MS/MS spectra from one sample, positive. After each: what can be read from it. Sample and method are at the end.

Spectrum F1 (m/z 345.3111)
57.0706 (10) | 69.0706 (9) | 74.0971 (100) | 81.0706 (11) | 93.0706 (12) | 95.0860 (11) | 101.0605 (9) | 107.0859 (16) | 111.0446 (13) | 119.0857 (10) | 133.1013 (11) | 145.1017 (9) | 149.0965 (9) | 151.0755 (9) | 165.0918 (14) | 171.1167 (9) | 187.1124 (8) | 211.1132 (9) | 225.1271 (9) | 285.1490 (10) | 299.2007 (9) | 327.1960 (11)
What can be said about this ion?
By mass alone: 145.1017 C11H13+, 133.1013 C10H13+, 119.0857 C9H11+, 111.0446 C6H7O2+, 107.0859 C8H11+, 101.0605 C5H9O2+, 95.0860 C7H11+, 93.0706 C7H9+, 74.0971 C4H12N+. Formula candidates: C19H41N2O3+ 0.40. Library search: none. It comes off at 9.2 min.

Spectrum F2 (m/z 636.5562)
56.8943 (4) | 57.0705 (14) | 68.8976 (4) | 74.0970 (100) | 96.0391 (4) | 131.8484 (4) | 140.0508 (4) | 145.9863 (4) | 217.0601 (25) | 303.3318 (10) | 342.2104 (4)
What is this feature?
By mass alone: 74.0970 C4H12N+. Formula candidates: C39H74NO5+ 0.25. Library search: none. It comes off at 11.3 min.

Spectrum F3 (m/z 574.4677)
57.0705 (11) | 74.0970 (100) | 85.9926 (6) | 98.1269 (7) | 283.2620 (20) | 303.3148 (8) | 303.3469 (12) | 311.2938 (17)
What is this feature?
Tentative composition C32H64NO7+. It comes off at 11.3 min.
Peak assignments: 74.0970: C4H12N+; 57.0705: C4H9+

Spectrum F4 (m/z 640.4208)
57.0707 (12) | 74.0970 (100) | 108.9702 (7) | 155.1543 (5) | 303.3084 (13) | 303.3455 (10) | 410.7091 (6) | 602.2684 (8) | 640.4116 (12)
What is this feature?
By mass alone: 155.1543 C9H19N2+, 74.0970 C4H12N+. Formula candidates: C38H58NO7+ 0.13. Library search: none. It comes off at 10.2 min.

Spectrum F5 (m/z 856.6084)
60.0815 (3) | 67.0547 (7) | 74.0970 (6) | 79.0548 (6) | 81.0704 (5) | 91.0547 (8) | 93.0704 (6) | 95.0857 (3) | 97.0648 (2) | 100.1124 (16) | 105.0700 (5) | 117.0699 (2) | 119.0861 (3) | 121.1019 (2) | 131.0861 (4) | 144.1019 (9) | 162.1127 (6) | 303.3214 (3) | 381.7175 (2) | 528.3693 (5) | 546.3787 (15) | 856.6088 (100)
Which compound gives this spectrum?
Tentative composition C54H82NO7+. It comes off at 10.7 min.
Peak assignments: 856.6088: precursor; 528.3693: C32H50NO5+; 162.1127: C7H16NO3+; 144.1019: C7H14NO2+; 131.0861: C10H11+; 121.1019: C9H13+; 119.0861: C9H11+; 117.0699: C9H9+; 105.0700: C8H9+; 100.1124: C6H14N+; 97.0648: C6H9O+; 95.0857: C7H11+; 93.0704: C7H9+; 91.0547: C7H7+; 81.0704: C6H9+; 79.0548: C6H7+; 74.0970: C4H12N+; 67.0547: C5H7+; 60.0815: C3H10N+

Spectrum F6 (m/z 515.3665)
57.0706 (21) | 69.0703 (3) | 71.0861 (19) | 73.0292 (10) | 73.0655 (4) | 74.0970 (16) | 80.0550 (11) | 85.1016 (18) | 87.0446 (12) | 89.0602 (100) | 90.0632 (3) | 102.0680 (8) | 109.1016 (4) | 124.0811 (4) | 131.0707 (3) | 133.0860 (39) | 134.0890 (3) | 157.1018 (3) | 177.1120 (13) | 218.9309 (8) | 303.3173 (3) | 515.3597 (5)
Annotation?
By mass alone: 133.0860 C6H13O3+, 89.0602 C4H9O2+, 87.0446 C4H7O2+, 85.1016 C6H13+, 74.0970 C4H12N+, 71.0861 C5H11+. No formula scored well. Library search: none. It comes off at 9.7 min.

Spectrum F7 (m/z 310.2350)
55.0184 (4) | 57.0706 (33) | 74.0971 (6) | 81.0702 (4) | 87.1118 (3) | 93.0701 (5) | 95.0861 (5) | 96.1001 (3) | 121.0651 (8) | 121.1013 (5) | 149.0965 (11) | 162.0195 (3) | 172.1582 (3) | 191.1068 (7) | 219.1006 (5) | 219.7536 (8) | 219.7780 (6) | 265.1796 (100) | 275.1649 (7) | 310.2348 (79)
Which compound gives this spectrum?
Tentative composition C16H33NNaO3+. Another ion of the same compound would help confirm this. It comes off at 9.4 min.

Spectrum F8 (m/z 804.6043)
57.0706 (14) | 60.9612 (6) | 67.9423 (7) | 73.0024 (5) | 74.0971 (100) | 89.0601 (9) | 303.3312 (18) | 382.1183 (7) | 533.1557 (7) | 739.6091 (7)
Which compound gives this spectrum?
By mass alone: 89.0601 C4H9O2+, 74.0971 C4H12N+. No formula scored well. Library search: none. It comes off at 9.8 min.

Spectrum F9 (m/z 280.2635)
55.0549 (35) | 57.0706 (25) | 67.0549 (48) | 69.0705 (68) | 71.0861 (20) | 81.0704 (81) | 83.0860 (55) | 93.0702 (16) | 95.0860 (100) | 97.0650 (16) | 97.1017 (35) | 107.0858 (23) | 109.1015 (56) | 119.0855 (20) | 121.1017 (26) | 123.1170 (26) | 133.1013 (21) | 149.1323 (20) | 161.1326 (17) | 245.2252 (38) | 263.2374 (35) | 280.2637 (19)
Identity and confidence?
A weak lead: FA 18:2 amide, C18H33NO, [M+H]+. It comes off at 9.6 min.
Peak assignments: 280.2637: precursor; 263.2374: C18H31O+ (loss of NH3); 149.1323: C11H17+; 133.1013: C10H13+; 123.1170: C9H15+; 121.1017: C9H13+; 119.0855: C9H11+; 109.1015: C8H13+; 107.0858: C8H11+; 97.1017: C7H13+; 97.0650: C6H9O+; 95.0860: C7H11+; 93.0702: C7H9+; 83.0860: C6H11+; 81.0704: C6H9+; 71.0861: C5H11+; 69.0705: C5H9+; 67.0549: C5H7+; 57.0706: C4H9+; 55.0549: C4H7+

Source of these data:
Source given for the study: environmental samples
Acquired on: Q Exactive HF
Preparation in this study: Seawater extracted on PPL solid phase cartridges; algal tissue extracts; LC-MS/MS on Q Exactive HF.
This injection: extract: PPL solid phase extraction; material: seawater dissolved organic matter; water position: Mid_water; setting: kelp forest site 2
Project: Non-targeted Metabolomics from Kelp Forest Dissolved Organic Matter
